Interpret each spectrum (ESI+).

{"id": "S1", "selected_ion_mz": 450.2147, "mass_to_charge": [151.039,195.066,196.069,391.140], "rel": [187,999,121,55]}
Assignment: Ion C23H32NO8+, likely [M]+ of C23H32NO8; structure open. Class: Benzene and substituted derivatives. Confidence 0.85. RT = 94 s.
Peaks:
- 151.039 C8H7O3+
- 195.066 C10H11O4+
- 391.140 C20H23O8+
Candidates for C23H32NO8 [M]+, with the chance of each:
- 20% COc1cc(C(O)C(CO)Oc2ccc(C(=O)OCC[N+](C)(C)C)cc2OC)ccc1O (in silico)
- 80% not listed

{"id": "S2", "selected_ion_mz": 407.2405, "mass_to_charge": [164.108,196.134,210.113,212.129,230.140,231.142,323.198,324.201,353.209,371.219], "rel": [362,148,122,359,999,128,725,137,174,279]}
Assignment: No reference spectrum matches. Ranked ion formulas (unconfirmed): C18H35N2O8+ 0.13. Neutral losses: 2 H2O to 371.219, 3 H2O to 353.209. RT = 94 s

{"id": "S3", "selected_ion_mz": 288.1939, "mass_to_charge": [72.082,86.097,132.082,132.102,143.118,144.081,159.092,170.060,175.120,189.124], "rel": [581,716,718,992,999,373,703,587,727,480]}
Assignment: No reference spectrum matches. No confident formula. By mass alone: 86.097 C5H12N+, 72.082 C4H10N+. RT = 96 s

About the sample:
Source given for the study: food metagenome
Acquired on: maXis
Preparation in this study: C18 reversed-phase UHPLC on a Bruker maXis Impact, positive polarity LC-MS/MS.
Material: dijon mustard
Setting: food
Method: maXis Impact C18 RP-UHPLC positive mode
Study: GFOP CMI workshop test data
Tags: CMI workshop
MassIVE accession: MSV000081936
